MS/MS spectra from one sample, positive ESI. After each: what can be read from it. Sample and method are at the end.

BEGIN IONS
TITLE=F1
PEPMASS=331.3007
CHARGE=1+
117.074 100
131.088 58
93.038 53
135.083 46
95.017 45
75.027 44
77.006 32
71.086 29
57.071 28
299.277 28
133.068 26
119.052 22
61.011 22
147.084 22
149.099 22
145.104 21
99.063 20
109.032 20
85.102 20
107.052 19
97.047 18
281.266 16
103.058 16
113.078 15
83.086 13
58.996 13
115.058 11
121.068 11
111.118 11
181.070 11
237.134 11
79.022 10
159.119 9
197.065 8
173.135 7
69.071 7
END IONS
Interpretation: Losses from the precursor: CH4O to 299.277. Fragments with one fitting formula: 111.118 C8H15+, 85.102 C6H13+, 83.086 C6H11+, 71.086 C5H11+, 69.071 C5H9+. It comes off at 17.9 min. Energy setting: 30.

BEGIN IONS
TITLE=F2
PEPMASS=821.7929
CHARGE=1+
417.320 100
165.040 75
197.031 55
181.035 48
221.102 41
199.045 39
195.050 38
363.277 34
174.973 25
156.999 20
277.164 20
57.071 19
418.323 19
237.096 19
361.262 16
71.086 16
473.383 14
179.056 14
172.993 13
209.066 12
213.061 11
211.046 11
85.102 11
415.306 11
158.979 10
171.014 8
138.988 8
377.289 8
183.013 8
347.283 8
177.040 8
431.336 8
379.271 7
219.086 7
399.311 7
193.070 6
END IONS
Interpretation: Fragments with one fitting formula: 85.102 C6H13+, 71.086 C5H11+. It comes off at 17.9 min. Energy setting: 30.

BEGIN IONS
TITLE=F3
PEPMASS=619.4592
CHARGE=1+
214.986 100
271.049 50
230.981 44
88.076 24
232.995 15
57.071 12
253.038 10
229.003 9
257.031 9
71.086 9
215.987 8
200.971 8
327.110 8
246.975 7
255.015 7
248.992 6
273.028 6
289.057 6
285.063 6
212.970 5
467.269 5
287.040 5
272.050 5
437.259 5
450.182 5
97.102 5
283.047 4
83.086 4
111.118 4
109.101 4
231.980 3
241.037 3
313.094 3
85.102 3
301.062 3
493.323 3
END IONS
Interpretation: Fragments with one fitting formula: 88.076 C4H10NO+, 71.086 C5H11+. It comes off at 17.9 min. Energy setting: 30.

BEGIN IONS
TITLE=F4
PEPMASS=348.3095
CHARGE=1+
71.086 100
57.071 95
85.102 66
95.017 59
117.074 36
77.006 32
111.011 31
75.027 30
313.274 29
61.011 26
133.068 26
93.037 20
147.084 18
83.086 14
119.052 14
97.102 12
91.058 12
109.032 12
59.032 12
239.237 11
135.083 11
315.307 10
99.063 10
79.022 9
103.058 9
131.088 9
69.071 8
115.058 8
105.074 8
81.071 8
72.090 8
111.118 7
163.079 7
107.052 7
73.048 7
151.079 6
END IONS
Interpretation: C19H42NO4+; most likely C19H38O4 as [M+NH4]+. No structure assigned. Much of the strong signal is not assigned to this ion. It comes off at 18.0 min. Energy setting: 30.

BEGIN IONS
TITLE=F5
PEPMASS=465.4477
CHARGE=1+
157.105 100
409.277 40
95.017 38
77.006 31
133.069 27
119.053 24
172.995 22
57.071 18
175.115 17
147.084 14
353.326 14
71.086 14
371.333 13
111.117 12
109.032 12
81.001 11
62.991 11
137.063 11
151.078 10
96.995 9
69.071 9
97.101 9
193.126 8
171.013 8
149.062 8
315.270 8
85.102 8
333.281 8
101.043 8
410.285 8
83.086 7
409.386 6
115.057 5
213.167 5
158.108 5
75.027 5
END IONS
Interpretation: Fragments with one fitting formula: 111.117 C8H15+, 97.101 C7H13+, 85.102 C6H13+, 83.086 C6H11+, 71.086 C5H11+, 69.071 C5H9+. It comes off at 18.0 min. Energy setting: 30.

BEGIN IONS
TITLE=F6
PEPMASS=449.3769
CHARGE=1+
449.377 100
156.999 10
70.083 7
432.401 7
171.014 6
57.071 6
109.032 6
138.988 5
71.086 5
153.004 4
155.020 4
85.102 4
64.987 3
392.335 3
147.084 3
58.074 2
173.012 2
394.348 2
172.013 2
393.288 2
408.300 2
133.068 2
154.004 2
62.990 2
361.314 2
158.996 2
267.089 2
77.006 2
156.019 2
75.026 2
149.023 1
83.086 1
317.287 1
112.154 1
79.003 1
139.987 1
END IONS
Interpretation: Fragments with one fitting formula: 85.102 C6H13+, 83.086 C6H11+, 71.086 C5H11+. It comes off at 18.0 min. Energy setting: 30.

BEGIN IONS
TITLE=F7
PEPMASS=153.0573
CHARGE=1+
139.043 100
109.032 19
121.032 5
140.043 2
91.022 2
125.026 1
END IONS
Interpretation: Likely metal adduct ion. It comes off at 18.1 min. Energy setting: 30.

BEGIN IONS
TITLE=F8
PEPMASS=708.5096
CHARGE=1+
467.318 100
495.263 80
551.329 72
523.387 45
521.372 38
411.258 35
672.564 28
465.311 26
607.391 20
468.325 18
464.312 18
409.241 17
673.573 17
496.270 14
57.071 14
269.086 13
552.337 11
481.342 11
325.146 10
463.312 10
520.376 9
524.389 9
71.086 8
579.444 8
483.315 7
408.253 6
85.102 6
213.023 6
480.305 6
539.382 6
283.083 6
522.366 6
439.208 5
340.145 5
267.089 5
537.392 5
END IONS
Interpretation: Fragments with one fitting formula: 85.102 C6H13+, 71.086 C5H11+. It comes off at 18.1 min. Energy setting: 30.

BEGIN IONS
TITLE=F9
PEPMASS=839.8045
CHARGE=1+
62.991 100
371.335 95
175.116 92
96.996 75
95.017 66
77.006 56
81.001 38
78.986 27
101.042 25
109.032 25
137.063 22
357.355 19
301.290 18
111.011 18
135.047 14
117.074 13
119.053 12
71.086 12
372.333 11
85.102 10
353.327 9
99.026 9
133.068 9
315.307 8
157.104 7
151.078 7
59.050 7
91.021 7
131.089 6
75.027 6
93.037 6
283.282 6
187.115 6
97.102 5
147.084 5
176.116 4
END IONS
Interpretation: Fragments with one fitting formula: 97.102 C7H13+, 85.102 C6H13+, 71.086 C5H11+. It comes off at 18.1 min. Energy setting: 30.

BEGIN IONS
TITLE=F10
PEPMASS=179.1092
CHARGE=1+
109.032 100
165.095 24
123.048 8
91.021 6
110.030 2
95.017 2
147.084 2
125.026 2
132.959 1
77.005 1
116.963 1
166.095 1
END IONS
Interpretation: Candidate ion formulas, none certain: C8H19O2S+ (80% of fragment height). If right, neutral C8H18O2S, [M+H]+. Under C8H19O2S+: assigned ions: 165.095 C7H17O2S+, 123.048 C4H11O2S+, 109.032 C3H9O2S+, 91.021 C3H7OS+. It comes off at 18.2 min. Energy setting: 30.

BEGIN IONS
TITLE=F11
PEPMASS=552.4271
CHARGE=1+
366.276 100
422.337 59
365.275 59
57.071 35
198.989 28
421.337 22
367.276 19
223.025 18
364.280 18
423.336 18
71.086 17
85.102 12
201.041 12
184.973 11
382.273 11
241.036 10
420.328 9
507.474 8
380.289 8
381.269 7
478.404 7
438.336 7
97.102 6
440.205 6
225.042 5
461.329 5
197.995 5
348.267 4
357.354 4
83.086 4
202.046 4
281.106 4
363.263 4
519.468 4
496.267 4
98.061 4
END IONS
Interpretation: Fragments with one fitting formula: 97.102 C7H13+, 85.102 C6H13+, 71.086 C5H11+. It comes off at 18.3 min. Energy setting: 30.

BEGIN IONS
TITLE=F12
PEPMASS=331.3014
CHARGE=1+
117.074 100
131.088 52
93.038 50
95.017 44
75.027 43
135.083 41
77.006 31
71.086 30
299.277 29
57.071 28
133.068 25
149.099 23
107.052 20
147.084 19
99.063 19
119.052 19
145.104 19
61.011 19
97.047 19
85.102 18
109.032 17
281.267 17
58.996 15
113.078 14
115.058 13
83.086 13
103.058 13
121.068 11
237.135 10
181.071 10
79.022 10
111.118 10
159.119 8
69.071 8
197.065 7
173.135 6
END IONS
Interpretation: Losses from the precursor: CH4O to 299.277. Fragments with one fitting formula: 111.118 C8H15+, 85.102 C6H13+, 83.086 C6H11+, 71.086 C5H11+, 69.071 C5H9+. It comes off at 18.3 min. Energy setting: 30.

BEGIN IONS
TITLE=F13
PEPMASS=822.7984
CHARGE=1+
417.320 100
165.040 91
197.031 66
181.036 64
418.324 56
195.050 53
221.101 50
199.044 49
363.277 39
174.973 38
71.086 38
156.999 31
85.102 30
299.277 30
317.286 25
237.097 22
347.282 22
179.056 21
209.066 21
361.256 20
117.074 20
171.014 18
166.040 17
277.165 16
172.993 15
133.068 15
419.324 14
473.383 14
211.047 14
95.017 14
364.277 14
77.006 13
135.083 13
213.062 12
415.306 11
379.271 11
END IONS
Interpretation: Fragments with one fitting formula: 85.102 C6H13+, 71.086 C5H11+. It comes off at 18.3 min. Energy setting: 30.

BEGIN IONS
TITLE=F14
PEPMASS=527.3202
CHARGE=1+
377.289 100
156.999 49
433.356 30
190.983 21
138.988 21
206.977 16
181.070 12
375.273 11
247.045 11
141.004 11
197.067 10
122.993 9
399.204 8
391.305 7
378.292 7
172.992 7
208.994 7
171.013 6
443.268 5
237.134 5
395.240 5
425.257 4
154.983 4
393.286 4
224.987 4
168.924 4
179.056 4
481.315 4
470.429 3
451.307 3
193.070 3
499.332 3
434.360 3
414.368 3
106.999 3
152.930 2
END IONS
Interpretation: Candidate ion formulas, none certain: C23H52N4O3PS2+ (100% of fragment height). It comes off at 18.3 min. Energy setting: 30.

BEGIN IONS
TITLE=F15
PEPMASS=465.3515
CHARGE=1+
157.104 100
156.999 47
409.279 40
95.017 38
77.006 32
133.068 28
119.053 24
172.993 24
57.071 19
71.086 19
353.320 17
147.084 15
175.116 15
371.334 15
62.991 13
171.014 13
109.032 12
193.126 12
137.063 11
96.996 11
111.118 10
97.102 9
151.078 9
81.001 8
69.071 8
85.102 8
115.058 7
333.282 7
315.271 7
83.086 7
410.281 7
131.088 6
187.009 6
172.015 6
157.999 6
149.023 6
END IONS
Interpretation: Fragments with one fitting formula: 111.118 C8H15+, 97.102 C7H13+, 85.102 C6H13+, 83.086 C6H11+, 71.086 C5H11+. It comes off at 18.4 min. Energy setting: 30.

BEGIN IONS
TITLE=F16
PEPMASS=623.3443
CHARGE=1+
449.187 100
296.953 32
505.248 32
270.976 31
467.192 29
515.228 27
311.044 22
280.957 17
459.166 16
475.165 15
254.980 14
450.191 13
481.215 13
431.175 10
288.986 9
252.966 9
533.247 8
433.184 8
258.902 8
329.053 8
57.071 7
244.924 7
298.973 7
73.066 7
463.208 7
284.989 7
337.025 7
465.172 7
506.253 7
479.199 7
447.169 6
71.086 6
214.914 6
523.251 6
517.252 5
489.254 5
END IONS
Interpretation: Fragments with one fitting formula: 73.066 C4H9O+, 71.086 C5H11+. It comes off at 18.4 min. Energy setting: 30.

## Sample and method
Sample origin: Homo sapiens
MS platform: Agilent 6545 QTOF
Extract: 80% methanol
Genotype: KDM2B knockdown (shKDM2B)
Material: breast cancer cells
Strain: MDA-MB-231
Sample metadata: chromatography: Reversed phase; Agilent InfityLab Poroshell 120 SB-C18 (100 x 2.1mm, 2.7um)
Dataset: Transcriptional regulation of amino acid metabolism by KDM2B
